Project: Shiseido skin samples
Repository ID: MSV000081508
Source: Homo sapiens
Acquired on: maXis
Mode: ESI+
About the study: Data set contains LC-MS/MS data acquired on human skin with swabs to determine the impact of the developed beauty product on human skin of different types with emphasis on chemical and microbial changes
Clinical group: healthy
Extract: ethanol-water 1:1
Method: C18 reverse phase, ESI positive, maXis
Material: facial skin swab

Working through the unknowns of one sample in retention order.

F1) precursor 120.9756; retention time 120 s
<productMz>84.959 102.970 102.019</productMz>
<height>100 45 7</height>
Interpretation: Reads as inorganic or metal-containing ion. This scan alone may not settle the call.

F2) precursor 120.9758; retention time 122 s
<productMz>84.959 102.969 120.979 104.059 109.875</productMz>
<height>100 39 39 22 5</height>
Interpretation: Reads as inorganic or metal-containing ion. This scan alone may not settle the call.

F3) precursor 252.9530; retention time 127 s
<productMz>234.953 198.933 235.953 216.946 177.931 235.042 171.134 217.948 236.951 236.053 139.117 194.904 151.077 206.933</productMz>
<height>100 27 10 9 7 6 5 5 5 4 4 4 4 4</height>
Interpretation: Reads as inorganic or metal-containing ion.

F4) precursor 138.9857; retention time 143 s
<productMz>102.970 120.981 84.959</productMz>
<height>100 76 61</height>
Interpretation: Reads as inorganic or metal-containing ion. This scan alone may not settle the call.

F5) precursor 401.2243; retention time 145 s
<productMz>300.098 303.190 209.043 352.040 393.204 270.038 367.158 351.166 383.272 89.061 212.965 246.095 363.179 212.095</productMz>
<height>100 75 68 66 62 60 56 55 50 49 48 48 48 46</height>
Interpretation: By mass alone: 89.061 C4H9O2+. No formula scored well. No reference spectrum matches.

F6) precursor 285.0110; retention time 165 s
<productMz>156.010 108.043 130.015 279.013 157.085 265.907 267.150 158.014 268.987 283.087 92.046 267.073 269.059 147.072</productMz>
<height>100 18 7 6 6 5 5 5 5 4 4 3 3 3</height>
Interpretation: Ranked ion formulas (unconfirmed): C9H9N4O3S2+ 0.13. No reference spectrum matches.

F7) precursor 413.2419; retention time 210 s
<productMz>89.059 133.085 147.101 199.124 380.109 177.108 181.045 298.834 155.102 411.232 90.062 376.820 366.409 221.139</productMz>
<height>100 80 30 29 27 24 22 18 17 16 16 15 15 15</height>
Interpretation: By mass alone: 89.059 C4H9O2+. No formula scored well. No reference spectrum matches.

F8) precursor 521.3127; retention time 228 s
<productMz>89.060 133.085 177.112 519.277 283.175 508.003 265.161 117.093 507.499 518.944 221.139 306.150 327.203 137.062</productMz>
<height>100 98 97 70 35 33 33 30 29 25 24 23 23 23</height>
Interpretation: By mass alone: 117.093 C6H13O2+, 89.060 C4H9O2+. No formula scored well. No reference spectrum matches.

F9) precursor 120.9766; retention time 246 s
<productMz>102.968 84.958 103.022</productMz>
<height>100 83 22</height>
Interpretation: Reads as inorganic or metal-containing ion.

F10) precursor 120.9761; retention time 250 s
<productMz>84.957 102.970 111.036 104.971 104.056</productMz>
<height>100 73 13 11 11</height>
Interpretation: Reads as inorganic or metal-containing ion. This scan alone may not settle the call.

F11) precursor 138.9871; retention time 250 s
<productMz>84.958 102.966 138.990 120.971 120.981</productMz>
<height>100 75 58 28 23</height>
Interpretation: Reads as inorganic or metal-containing ion. This scan alone may not settle the call.

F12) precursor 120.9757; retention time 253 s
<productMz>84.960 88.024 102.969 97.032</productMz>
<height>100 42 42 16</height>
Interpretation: Reads as inorganic or metal-containing ion. This scan alone may not settle the call.

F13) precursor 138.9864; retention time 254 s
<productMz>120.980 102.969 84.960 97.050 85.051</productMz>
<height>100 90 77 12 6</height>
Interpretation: Reads as inorganic or metal-containing ion. This scan alone may not settle the call.

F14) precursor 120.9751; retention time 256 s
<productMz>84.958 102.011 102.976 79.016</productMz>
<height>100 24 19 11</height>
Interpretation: Reads as inorganic or metal-containing ion. This scan alone may not settle the call.

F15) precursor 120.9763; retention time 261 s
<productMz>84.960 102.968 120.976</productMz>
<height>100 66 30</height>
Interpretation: Reads as inorganic or metal-containing ion. This scan alone may not settle the call.
